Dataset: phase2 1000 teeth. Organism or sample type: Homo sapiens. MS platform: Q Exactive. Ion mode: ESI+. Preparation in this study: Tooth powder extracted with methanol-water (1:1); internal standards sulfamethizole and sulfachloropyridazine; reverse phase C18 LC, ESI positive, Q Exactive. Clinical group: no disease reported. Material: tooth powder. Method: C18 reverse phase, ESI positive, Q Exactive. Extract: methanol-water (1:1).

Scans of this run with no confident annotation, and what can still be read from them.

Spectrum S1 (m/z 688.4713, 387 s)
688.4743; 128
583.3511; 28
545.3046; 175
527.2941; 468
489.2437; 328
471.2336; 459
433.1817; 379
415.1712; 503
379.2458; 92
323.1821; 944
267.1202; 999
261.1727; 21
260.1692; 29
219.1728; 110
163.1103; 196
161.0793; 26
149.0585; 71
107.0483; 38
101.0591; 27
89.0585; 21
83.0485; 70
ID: Likely formula C40H62O8 ([M+NH4]+, ion C40H66NO8+). Likely class: Benzene and substituted derivatives. Estimated probability 0.73.
Peaks:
  83.0485 C5H7O+
  149.0585 C9H9O2+
  163.1103 C11H15O+
  219.1728 C15H23O+
  267.1202 C14H19O5+
  323.1821 C18H27O5+
  379.2458 C22H35O5+
  433.1817 C23H29O8+
  489.2437 C27H37O8+
  545.3046 C31H45O8+
  688.4743 C40H66NO8+ precursor

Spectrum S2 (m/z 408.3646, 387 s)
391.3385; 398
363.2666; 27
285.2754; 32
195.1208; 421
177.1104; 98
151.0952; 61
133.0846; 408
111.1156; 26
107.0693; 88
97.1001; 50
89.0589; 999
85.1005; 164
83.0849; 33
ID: Tentatively 2-[2-[2-(2-tetradecoxyethoxy)ethoxy]ethoxy]ethanol, CCCCCCCCCCCCCCOCCOCCOCCOCCO or a related isomer (C22H46O5, [M+NH4]+). Likely class: Organooxygen compounds. Estimated probability 0.69.
Peaks:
  85.1005 C6H13+
  97.1001 C7H13+
  107.0693 C4H11O3+
  151.0952 C6H15O4+
  195.1208 C8H19O5+
  391.3385 C22H47O5+ (NH3 lost)
Structure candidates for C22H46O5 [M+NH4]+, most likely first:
  2-[2-[2-(2-tetradecoxyethoxy)ethoxy]ethoxy]ethanol, CCCCCCCCCCCCCCOCCOCCOCCOCCO (69%)
  not listed (31%)

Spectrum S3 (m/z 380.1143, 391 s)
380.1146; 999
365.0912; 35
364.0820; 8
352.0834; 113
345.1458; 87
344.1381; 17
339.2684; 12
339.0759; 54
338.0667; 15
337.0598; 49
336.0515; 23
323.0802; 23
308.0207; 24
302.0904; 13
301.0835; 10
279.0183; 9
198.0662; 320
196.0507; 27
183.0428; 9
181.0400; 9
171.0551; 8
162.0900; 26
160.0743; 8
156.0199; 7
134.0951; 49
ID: Mass differences fit C2H4 to 352.0834. Tentative formulas, best first: C20H24Cl2NO2+, score 0.71. If right, neutral C20H23Cl2NO2, [M+H]+. Assuming C20H24Cl2NO2+: main product ions: 352.0834 C18H20Cl2NO2+, 344.1381 C20H23ClNO2+, 338.0667 C17H18Cl2NO2+, 336.0515 C17H16Cl2NO2+, 308.0207 C15H12Cl2NO2+, 198.0662 C10H13ClNO+, 196.0507 C10H11ClNO+, 162.0900 C10H12NO+, 134.0951 C9H12N+. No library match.

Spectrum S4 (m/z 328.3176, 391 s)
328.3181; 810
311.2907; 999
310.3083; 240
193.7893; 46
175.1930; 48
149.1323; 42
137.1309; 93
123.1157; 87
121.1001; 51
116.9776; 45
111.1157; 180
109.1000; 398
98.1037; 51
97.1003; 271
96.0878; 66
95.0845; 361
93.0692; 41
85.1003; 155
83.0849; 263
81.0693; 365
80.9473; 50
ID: [M+H]+ of C20H41NO2; probably NAE 18:0, CCCCCCCCCCCCCCCCCC(=O)NCCO or a near isomer. Likely class: Organonitrogen compounds. Estimated probability 0.81.
Peaks:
  81.0693 C6H9+
  83.0849 C6H11+
  85.1003 C6H13+
  93.0692 C7H9+
  95.0845 C7H11+
  97.1003 C7H13+
  109.1000 C8H13+
  111.1157 C8H15+
  121.1001 C9H13+
  123.1157 C9H15+
  137.1309 C10H17+
  310.3083 C20H40NO+ (H2O lost)
  311.2907 C20H39O2+ (NH3 lost)
  328.3181 C20H42NO2+ precursor
Structure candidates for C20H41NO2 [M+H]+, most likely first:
  NAE 18:0, CCCCCCCCCCCCCCCCCC(=O)NCCO (81%)
  not listed (19%)

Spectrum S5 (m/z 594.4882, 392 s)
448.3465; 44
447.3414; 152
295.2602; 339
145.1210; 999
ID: Tentative formulas, best first: C32H68NO8+, score 0.76. If right, neutral C32H64O8, [M+NH4]+. Assuming C32H68NO8+: main product ions: 295.2602 C19H35O2+, 145.1210 C8H17O2+. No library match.

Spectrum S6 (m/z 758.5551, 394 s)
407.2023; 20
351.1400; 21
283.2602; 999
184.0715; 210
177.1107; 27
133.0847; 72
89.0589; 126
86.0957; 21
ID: [M+NH4]+ of C38H76O13; probably CCCCCCCCCCCCCCCC(=O)OCCOCCOCCOCCOCCOCCOCCOCCOCCOCCOCCO or a near isomer. Estimated probability 0.74.
Peaks:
  89.0589 C4H9O2+
  133.0847 C6H13O3+
  184.0715 C9H12O4+•
  283.2602 C18H35O2+
Structure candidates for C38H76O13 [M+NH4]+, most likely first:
  CCCCCCCCCCCCCCCC(=O)OCCOCCOCCOCCOCCOCCOCCOCCOCCOCCOCCO (74%)
  not listed (26%)

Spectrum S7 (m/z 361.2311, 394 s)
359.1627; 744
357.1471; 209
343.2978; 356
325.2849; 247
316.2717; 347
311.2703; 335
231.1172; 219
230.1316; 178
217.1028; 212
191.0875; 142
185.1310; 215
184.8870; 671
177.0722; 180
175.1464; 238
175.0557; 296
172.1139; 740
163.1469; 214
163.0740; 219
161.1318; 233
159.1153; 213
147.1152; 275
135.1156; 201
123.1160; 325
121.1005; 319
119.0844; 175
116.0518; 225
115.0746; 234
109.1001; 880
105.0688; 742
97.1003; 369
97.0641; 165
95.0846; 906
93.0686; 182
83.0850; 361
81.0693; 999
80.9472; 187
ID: Ion formula probably C20H34NaO4+. Estimated probability 0.68.
Peaks:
  81.0693 C6H9+
  83.0850 C6H11+
  93.0686 C7H9+
  95.0846 C7H11+
  97.0641 C6H9O+
  97.1003 C7H13+
  105.0688 C8H9+
  109.1001 C8H13+
  115.0746 C6H11O2+
  119.0844 C9H11+
  121.1005 C9H13+
  123.1160 C9H15+
  135.1156 C10H15+
  147.1152 C11H15+
  159.1153 C12H15+
  161.1318 C12H17+
  163.0740 C10H11O2+
  163.1469 C12H19+
  175.1464 C13H19+
  185.1310 C14H17+

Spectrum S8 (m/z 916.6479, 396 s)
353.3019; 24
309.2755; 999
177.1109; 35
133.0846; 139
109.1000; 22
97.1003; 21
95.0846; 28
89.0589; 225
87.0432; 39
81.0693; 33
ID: [M+NH4]+ of C46H90O16; probably CCCCCCCCC=CCCCCCCCC(=O)OCCOCCOCCOCCOCCOCCOCCOCCOCCOCCOCCOCCOCCOCCO or a near isomer. Estimated probability 0.75.
Peaks:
  89.0589 C4H9O2+
  133.0846 C6H13O3+
  309.2755 C20H37O2+
Structure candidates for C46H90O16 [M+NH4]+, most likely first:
  CCCCCCCCC=CCCCCCCCC(=O)OCCOCCOCCOCCOCCOCCOCCOCCOCCOCCOCCOCCOCCOCCO (75%)
  not listed (25%)

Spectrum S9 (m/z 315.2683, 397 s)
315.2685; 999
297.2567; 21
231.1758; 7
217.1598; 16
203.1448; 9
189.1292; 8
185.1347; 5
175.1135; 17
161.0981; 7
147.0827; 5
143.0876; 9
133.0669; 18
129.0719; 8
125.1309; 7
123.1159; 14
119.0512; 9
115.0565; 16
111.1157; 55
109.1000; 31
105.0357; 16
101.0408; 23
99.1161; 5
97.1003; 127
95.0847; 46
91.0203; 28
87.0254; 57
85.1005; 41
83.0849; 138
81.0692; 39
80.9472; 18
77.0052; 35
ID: Likely formula C19H38OS ([M+H]+, ion C19H39OS+). Estimated probability 0.77.
Peaks:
  77.0052 C2H5OS+
  81.0692 C6H9+
  83.0849 C6H11+
  85.1005 C6H13+
  87.0254 C4H7S+
  91.0203 C3H7OS+
  95.0847 C7H11+
  97.1003 C7H13+
  101.0408 C5H9S+
  105.0357 C4H9OS+
  109.1000 C8H13+
  111.1157 C8H15+
  115.0565 C6H11S+
  119.0512 C5H11OS+
  123.1159 C9H15+
  125.1309 C9H17+
  129.0719 C7H13S+
  133.0669 C6H13OS+
  143.0876 C8H15S+
  161.0981 C8H17OS+
  175.1135 C9H19OS+
  189.1292 C10H21OS+
  203.1448 C11H23OS+
  217.1598 C12H25OS+ (C7H14 lost)
  231.1758 C13H27OS+ (C6H12 lost)
  315.2685 C19H39OS+ precursor

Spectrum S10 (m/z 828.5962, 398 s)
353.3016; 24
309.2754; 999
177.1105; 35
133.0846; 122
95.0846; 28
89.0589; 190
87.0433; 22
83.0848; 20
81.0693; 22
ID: Tentatively CCCCCCCCC=CCCCCCCCC(=O)OCCOCCOCCOCCOCCOCCOCCOCCOCCOCCOCCOCCO or a related isomer (C42H82O14, [M+NH4]+). Estimated probability 0.68.
Peaks:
  89.0589 C4H9O2+
  133.0846 C6H13O3+
  309.2754 C20H37O2+
Structure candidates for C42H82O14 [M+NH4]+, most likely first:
  CCCCCCCCC=CCCCCCCCC(=O)OCCOCCOCCOCCOCCOCCOCCOCCOCCOCCOCCOCCO (68%)
  not listed (32%)

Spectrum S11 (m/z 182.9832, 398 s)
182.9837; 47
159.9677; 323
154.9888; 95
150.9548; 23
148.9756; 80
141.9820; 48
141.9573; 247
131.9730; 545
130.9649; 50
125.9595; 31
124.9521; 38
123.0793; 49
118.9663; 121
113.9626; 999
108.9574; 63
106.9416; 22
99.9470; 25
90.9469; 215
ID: Likely inorganic or metal-containing ion. Estimated probability 0.80.

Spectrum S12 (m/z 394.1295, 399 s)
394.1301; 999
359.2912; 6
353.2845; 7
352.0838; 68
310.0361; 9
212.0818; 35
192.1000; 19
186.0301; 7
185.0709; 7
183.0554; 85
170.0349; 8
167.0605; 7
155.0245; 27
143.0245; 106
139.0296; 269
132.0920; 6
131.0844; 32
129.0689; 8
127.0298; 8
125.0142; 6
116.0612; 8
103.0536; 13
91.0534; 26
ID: Mass differences fit C3H6 to 352.0838. Small ions: 131.0844 C10H11+, 91.0534 C7H7+. Tentative formulas, best first: C21H26Cl2NO2+, score 0.38. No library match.

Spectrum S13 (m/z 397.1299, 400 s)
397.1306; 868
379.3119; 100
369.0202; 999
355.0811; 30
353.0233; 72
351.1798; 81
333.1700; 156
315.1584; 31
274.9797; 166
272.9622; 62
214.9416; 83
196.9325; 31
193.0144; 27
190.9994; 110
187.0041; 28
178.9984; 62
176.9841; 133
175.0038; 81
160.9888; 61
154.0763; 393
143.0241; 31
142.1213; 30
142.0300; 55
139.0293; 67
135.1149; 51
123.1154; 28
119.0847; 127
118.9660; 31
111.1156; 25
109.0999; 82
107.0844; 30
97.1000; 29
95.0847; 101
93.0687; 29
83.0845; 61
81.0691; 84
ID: Small ions: 135.1149 C10H15+, 119.0847 C9H11+, 109.0999 C8H13+, 95.0847 C7H11+, 83.0845 C6H11+, 81.0691 C6H9+. Formula: undetermined. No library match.

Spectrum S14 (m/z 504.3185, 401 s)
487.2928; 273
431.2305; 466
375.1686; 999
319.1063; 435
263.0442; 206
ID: Tentatively CC(C)(C)c1cc2c(c(C(C)(C)C)c1)OP(=O)(O)Oc1c(cc(C(C)(C)C)cc1C(C)(C)C)C2 (C29H43O4P, [M+NH4]+). Estimated probability 0.63.
Peaks:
  263.0442 C13H12O4P+
  319.1063 C17H20O4P+
  375.1686 C21H28O4P+
  431.2305 C25H36O4P+ (C4H11N lost)
  487.2928 C29H44O4P+ (NH3 lost)
Structure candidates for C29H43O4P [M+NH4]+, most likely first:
  CC(C)(C)c1cc2c(c(C(C)(C)C)c1)OP(=O)(O)Oc1c(cc(C(C)(C)C)cc1C(C)(C)C)C2 (63%)
  not listed (37%)

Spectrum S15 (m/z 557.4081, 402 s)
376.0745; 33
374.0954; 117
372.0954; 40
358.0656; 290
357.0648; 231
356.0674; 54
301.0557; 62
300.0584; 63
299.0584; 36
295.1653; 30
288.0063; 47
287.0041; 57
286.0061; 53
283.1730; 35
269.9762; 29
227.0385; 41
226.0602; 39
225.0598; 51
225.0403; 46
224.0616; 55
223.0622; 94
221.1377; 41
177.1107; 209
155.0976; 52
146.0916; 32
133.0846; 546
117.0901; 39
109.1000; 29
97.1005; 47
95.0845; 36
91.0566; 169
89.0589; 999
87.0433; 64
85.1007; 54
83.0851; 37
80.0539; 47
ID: Small ions: 133.0846 C6H13O3+, 89.0589 C4H9O2+, 87.0433 C4H7O2+, 85.1007 C6H13+. Formula: undetermined. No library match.

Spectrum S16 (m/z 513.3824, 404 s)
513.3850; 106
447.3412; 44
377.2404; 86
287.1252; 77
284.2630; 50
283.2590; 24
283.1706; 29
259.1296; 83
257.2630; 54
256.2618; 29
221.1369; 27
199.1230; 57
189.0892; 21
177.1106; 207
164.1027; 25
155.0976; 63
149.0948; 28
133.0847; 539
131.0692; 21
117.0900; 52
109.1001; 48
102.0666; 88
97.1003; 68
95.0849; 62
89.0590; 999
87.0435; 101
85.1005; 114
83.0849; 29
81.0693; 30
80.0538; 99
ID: Small ions: 133.0847 C6H13O3+, 117.0900 C6H13O2+, 97.1003 C7H13+, 95.0849 C7H11+, 89.0590 C4H9O2+, 87.0435 C4H7O2+, 85.1005 C6H13+. Formula: undetermined. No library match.
